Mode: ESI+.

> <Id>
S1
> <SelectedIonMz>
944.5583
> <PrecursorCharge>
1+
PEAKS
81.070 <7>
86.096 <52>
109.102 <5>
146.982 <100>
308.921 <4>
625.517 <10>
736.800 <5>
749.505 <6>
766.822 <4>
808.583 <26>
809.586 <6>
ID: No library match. No confident formula. RT 547 s.

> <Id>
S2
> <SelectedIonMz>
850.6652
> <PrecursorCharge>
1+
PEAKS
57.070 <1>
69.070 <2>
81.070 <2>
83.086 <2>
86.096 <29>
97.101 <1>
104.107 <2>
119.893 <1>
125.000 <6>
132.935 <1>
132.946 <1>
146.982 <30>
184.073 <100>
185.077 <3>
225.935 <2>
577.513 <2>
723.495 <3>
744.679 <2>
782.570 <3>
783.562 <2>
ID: Likely the lipid PC O-42:5 (C50H92NO7P, [M+H]+). RT 558 s.
Assigned peaks: 86.096: C5H12N+ | 125.000: C2H6O4P+ | 184.073: C5H15NO4P+

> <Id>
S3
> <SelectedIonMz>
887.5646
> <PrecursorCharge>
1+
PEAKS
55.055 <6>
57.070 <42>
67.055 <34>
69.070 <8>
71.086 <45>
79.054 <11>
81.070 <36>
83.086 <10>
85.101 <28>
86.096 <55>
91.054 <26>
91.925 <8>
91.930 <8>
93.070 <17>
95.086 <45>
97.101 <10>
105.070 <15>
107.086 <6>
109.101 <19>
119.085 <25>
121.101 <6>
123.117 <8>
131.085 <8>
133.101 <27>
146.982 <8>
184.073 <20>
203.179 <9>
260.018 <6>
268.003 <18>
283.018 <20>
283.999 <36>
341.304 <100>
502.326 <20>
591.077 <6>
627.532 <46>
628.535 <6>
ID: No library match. No confident formula. RT 560 s.

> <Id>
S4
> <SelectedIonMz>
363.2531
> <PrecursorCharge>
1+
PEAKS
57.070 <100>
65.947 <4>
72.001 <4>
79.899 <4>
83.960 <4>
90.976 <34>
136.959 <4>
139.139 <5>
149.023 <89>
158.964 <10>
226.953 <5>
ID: Ion formula probably C22H35O4+. A better scan would help confirm this. RT 565 s.
Possible structures for C22H34O4 [M+H]+ (probability): Diisoheptyl phthalate, CC(C)CCCCOC(=O)c1ccccc1C(=O)OCCCCC(C)C: 0.15 | Diheptyl phthalate, CCCCCCCOC(=O)c1ccccc1C(=O)OCCCCCCC: 0.11 | none of these: 0.74
Assigned peaks: 57.070: C4H9+ | 149.023: C8H5O3+

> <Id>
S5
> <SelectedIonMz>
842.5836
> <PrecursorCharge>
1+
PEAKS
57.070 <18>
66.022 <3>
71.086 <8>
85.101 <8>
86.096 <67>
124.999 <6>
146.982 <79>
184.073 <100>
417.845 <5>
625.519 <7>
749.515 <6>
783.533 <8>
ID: A weak lead: PC 38:4;O2, C46H84NO10P, [M+H]+. RT 569 s.
Assigned peaks: 57.070: C4H9+ | 71.086: C5H11+ | 85.101: C6H13+ | 86.096: C5H12N+ | 124.999: C2H6O4P+ | 184.073: C5H15NO4P+ | 749.515: C43H74O8P+ loss of C3H11NO2

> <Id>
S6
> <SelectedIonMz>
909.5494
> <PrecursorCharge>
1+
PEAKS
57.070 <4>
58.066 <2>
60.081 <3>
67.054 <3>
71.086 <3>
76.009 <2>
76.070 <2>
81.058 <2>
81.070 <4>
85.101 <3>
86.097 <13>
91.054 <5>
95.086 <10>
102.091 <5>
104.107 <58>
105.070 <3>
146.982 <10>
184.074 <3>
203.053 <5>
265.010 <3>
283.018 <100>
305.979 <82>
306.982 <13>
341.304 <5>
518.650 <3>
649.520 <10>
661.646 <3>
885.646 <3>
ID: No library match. No confident formula. RT 570 s.

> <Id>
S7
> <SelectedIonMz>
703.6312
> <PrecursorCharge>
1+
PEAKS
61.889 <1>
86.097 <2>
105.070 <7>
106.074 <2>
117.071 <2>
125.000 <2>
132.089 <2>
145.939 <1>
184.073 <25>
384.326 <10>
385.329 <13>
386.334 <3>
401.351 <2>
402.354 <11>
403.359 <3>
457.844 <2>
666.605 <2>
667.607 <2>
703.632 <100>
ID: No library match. No confident formula. RT 588 s.

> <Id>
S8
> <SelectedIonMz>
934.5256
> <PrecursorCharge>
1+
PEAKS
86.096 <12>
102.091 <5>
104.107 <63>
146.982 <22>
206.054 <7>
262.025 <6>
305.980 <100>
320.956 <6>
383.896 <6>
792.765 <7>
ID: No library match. No confident formula. RT 599 s.

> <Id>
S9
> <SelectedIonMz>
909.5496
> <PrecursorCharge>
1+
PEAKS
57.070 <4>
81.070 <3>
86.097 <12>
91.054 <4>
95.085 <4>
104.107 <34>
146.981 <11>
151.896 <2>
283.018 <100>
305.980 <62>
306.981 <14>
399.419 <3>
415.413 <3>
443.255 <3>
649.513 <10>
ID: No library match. No confident formula. RT 601 s.

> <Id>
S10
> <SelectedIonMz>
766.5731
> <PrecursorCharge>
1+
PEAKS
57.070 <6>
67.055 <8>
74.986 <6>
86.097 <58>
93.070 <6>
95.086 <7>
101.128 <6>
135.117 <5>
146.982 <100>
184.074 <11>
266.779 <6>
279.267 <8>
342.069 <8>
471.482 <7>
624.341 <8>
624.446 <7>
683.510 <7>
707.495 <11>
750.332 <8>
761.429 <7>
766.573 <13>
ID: Ion formula probably C44H81NO7P+. Another ion of the same compound would help confirm this. Much of the strong signal is not assigned to this ion. RT 603 s.

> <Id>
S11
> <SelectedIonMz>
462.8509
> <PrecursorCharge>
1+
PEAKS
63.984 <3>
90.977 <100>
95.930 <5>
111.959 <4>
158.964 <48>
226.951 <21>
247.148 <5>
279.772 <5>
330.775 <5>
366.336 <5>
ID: Likely salt cluster ion: C4H8O10Cl2Na6K+. RT 625 s.

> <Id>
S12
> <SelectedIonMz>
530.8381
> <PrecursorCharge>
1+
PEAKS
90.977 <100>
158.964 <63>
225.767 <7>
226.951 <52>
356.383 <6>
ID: Likely salt cluster ion: C5H9O12Cl2Na7K+. RT 632 s.

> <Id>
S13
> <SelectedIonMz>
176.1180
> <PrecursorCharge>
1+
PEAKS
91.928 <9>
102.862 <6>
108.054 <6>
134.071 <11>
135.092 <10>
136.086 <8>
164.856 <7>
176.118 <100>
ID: Ion formula probably C10H14N3+. RT 704 s.
Assigned peaks: 134.071: C7H8N3+ loss of C3H6 | 135.092: C8H11N2+ loss of C2H3N | 136.086: C7H10N3+ loss of C3H4 | 176.118: C10H14N3+ (precursor)

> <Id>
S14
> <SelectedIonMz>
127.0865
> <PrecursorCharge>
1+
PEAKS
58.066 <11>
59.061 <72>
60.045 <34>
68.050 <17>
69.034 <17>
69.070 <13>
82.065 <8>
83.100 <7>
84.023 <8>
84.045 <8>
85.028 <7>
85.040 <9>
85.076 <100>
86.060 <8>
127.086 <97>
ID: Ion C6H11N2O+, likely [M+H]+ of C6H10N2O; structure open. RT 706 s.
Possible structures for C6H10N2O [M+H]+ (probability): 2,4-dimethyl-4,5-dihydro-1H-pyrimidin-6-one, CC1=NC(C)CC(=O)N1: 0.45 | 2-methyl-1,4,5,6-tetrahydro-1,3-diazepin-7-one, CC1=NCCCC(=O)N1: 0.06 | none of these: 0.49
Assigned peaks: 58.066: C3H8N+ loss of C3H3NO | 59.061: C2H7N2+ loss of C4H4O | 60.045: C2H6NO+ loss of C4H5N | 68.050: C4H6N+ loss of C2H5NO | 69.034: C4H5O+ loss of C2H6N2 | 69.070: C5H9+ loss of CH2N2O | 82.065: C5H8N+ loss of CH3NO | 84.045: C4H6NO+ loss of C2H5N | 85.040: C3H5N2O+ loss of C3H6 | 85.076: C4H9N2+ loss of C2H2O | 86.060: C4H8NO+ loss of C2H3N | 127.086: C6H11N2O+ (precursor)

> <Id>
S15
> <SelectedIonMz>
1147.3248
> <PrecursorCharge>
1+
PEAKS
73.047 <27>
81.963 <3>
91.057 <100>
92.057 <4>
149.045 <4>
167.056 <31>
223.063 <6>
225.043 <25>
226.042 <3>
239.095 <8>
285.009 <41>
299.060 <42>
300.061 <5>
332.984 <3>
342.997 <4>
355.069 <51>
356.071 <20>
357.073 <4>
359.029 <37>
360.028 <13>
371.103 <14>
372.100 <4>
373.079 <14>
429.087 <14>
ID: Reads as siloxane background ion. RT 742 s.

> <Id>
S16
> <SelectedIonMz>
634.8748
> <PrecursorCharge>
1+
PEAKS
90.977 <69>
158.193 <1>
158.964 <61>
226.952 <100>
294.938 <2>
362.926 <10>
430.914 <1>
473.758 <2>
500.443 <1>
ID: Reads as inorganic or metal-containing ion. RT 763 s.

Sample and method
Acquired on: Q Exactive
Study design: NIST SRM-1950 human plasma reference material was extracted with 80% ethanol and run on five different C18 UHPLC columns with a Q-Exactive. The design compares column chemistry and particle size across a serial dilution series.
Sample: run type: blank; method: Kinetex 1.3 um C18
Study: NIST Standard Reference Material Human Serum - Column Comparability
